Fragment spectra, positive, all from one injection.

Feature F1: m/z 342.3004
>25%: m/z 156.175 [C10H22N+ loss of C10H18O3]
<25%: m/z 214.180 [C12H24NO2+ loss of C8H16O],324.204,342.300 [C20H40NO3+ precursor]
Annotation: Tentative composition C20H40NO3+. Observed at 282 s.

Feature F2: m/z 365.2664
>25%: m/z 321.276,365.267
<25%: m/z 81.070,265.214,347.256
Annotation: Neutral losses: CO2 to 321.276. Tentative formulas, best first: C20H38NaO4+ (score 0.26, explains 94%); C20H36F3O2+ (score 0.16, explains 94%). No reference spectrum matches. Observed at 333 s.

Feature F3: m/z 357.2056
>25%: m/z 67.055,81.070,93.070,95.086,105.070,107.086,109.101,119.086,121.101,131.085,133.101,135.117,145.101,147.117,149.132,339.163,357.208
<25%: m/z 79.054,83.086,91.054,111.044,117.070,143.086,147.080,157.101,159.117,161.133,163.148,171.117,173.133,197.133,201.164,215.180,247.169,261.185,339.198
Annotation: By mass alone: 173.133 C13H17+, 171.117 C13H15+, 163.148 C12H19+, 161.133 C12H17+, 157.101 C12H13+, 149.132 C11H17+, 143.086 C11H11+, 119.086 C9H11+, 117.070 C9H9+, 111.044 C6H7O2+, 109.101 C8H13+, 107.086 C8H11+, 105.070 C8H9+, 95.086 C7H11+, 93.070 C7H9+, 91.054 C7H7+, 83.086 C6H11+, 81.070 C6H9+, 79.054 C6H7+, 67.055 C5H7+. No confident formula. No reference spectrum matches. Observed at 370 s.

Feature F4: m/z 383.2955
>25%: m/z 81.070 [C6H9+],95.085 [C7H11+],107.086 [C8H11+],121.101,135.117,147.117,255.210 [C19H27+ loss of C7H12O2],309.258 [C23H33+ loss of C3H6O2],383.295 [C26H39O2+ precursor]
<25%: m/z 79.054 [C6H7+],93.070 [C7H9+],105.070 [C8H9+],109.101 [C8H13+],119.086 [C9H11+],127.075 [C7H11O2+],131.086,133.101,145.101,149.133 [C11H17+],159.117,161.132 [C12H17+],173.133 [C13H17+],175.148 [C13H19+],187.148 [C14H19+ loss of C12H20O2],199.148 [C15H19+ loss of C11H20O2],201.164 [C15H21+ loss of C11H18O2],203.180 [C15H23+ loss of C11H16O2],213.164 [C16H21+ loss of C10H18O2],215.179 [C16H23+ loss of C10H16O2],227.180 [C17H23+ loss of C9H16O2],273.186 [C18H25O2+ loss of C8H14],287.201 [C19H27O2+ loss of C7H12],291.269 [C20H35O+ loss of C6H4O],301.216 [C20H29O2+ loss of C6H10],347.272 [C26H35+ loss of 2 H2O],365.285 [C26H37O+ loss of H2O]
Annotation: Tentative composition C26H39O2+. A better scan would help confirm this. Observed at 378 s.

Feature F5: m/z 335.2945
>25%: m/z 67.055 [C5H7+],81.070 [C6H9+],95.086 [C7H11+],109.101 [C8H13+],303.232,335.295 [C22H39O2+ precursor]
<25%: m/z 55.055 [C4H7+],57.070 [C4H9+],69.070 [C5H9+],71.086 [C5H11+],79.054 [C6H7+],83.086 [C6H11+],91.054 [C7H7+],93.070 [C7H9+],97.101 [C7H13+],105.070 [C8H9+],107.086 [C8H11+],119.086 [C9H11+],121.101,123.117 [C9H15+],131.085,133.101,135.117,137.132 [C10H17+ loss of C12H22O2],145.101,147.117,149.096 [C10H13O+ loss of C12H26O],149.133 [C11H17+ loss of C11H22O2],151.112 [C10H15O+ loss of C12H24O],159.117,161.133 [C12H17+ loss of C10H22O2],163.112 [C11H15O+ loss of C11H24O],163.148 [C12H19+ loss of C10H20O2],175.148 [C13H19+ loss of C9H20O2],275.237 [C19H31O+ loss of C3H8O],317.284 [C22H37O+ loss of H2O]
Annotation: Composition C22H39O2+; not identified further. Observed at 386 s.

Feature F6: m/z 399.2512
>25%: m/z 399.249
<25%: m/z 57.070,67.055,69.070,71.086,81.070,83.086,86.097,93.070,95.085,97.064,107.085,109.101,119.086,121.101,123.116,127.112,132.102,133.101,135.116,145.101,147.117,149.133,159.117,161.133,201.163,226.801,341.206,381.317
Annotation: By mass alone: 161.133 C12H17+, 149.133 C11H17+, 132.102 C6H14NO2+, 127.112 C8H15O+, 123.116 C9H15+, 119.086 C9H11+, 109.101 C8H13+, 107.085 C8H11+, 97.064 C6H9O+, 95.085 C7H11+, 93.070 C7H9+, 86.097 C5H12N+, 83.086 C6H11+, 81.070 C6H9+, 71.086 C5H11+, 69.070 C5H9+, 67.055 C5H7+, 57.070 C4H9+. No confident formula. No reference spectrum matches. Observed at 419 s.

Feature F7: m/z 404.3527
>25%: m/z 386.343 [C26H44NO+ loss of H2O],404.353 [C26H46NO2+ precursor]
<25%: m/z 67.055 [C5H7+],72.045 [C3H6NO+],81.070 [C6H9+],83.086 [C6H11+],93.070 [C7H9+],95.086 [C7H11+],107.085 [C8H11+],109.101 [C8H13+],121.101,123.117 [C9H15+],128.107 [C7H14NO+],133.101,135.117,142.123 [C8H16NO+],145.101,147.117,149.132 [C11H17+],156.139 [C9H18NO+],161.132 [C12H17+],163.148 [C12H19+],168.139 [C10H18NO+],170.154 [C10H20NO+],173.133 [C13H17+],177.128 [C12H17O+],187.148 [C14H19+],196.169 [C12H22NO+],208.169 [C13H22NO+ loss of C13H24O],210.186 [C13H24NO+ loss of C13H22O],224.201 [C14H26NO+ loss of C12H20O],253.836,267.885,323.273 [C24H35+ loss of C2H11NO2],341.280,368.339
Annotation: Tentatively CC(CCC(=O)N(C)C)C1CCC2C3CCC4CC(O)CCC4(C)C3CCC12C or a related isomer (C26H45NO2, [M+H]+). Likely class: Steroids and steroid derivatives. Observed at 420 s.
Ranked candidates for C26H45NO2 [M+H]+: CC(CCC(=O)N(C)C)C1CCC2C3CCC4CC(O)CCC4(C)C3CCC12C (0.36); something else (0.64)

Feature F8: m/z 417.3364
>25%: m/z 81.070 [C6H9+],95.086 [C7H11+],109.101 [C8H13+],191.107 [C12H15O2+],231.176,287.201 [C19H27O2+ loss of C8H18O],399.278,399.329
<25%: m/z 57.071 [C4H9+],69.070 [C5H9+],81.014,93.070 [C7H9+],97.101 [C7H13+],105.070 [C8H9+],107.085 [C8H11+],111.117 [C8H15+],119.086 [C9H11+],121.101,123.117 [C9H15+],131.086,133.102,135.081 [C9H11O+],140.838,145.101,147.117,157.102 [C12H13+],161.097 [C11H13O+],165.164 [C12H21+],173.096 [C12H13O+],175.112 [C12H15O+],191.158,193.194 [C14H25+],203.180 [C15H23+],221.227 [C16H29+ loss of C11H16O3],309.876,381.316 [C27H41O+ loss of 2 H2O]
Annotation: Composition C27H45O3+; not identified further. Likely class: Steroids and steroid derivatives. Observed at 459 s.
Ranked candidates for C27H44O3 [M+H]+: 5alpha,8alpha-epidioxycholest-6-en-3beta-ol, CC(C)CCCC(C)C1CCC2C1(C)CCC1C23C=CC2(CC(O)CCC12C)OO3 (0.07); CC(C)CCCC(C)C1CCC2C3=CC(=O)C4CC(O)C(O)CC4(C)C3CCC21C (0.07); CC(C)CCCC(C)C1CCC2C3C(=O)C(O)=C4CC(O)CCC4(C)C3CCC12C (0.06); 7-keto-25-hydroxycholesterol, CC(CCCC(C)(C)O)C1CCC2C3C(=O)C=C4CC(O)CCC4(C)C3CCC12C (0.05); DHCEO, CC(C)CCCC(C)C1CCC2C3=CC(=O)C4(O)CC(O)CCC4(C)C3CCC21C (0.05); something else (0.70)

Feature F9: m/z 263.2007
>25%: m/z 121.101,135.117,263.201 [C17H27O2+ precursor]
<25%: m/z 55.055 [C4H7+],67.055 [C5H7+ loss of C12H20O2],69.070 [C5H9+ loss of C12H18O2],79.054 [C6H7+ loss of C11H20O2],81.070 [C6H9+ loss of C11H18O2],91.054 [C7H7+ loss of C10H20O2],93.070 [C7H9+ loss of C10H18O2],95.085 [C7H11+ loss of C10H16O2],105.070 [C8H9+ loss of C9H18O2],107.086 [C8H11+ loss of C9H16O2],109.101 [C8H13+ loss of C9H14O2],119.086 [C9H11+ loss of C8H16O2],123.117 [C9H15+ loss of C8H12O2],131.086,133.101,147.117,149.097 [C10H13O+ loss of C7H14O],149.133 [C11H17+ loss of C6H10O2],161.132 [C12H17+ loss of C5H10O2],189.164 [C14H21+ loss of C3H6O2],213.164 [C16H21+ loss of CH6O2],231.173,245.227
Annotation: Tentatively the lipid FA 17:3;O (C17H28O3, [M+H-H2O]+). Observed at 485 s.

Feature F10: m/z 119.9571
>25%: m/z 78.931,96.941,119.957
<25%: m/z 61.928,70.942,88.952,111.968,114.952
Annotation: Reads as inorganic or metal-containing ion. Observed at 717 s.

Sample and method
Source given for the study: environmental samples
Acquired on: Q Exactive
Method: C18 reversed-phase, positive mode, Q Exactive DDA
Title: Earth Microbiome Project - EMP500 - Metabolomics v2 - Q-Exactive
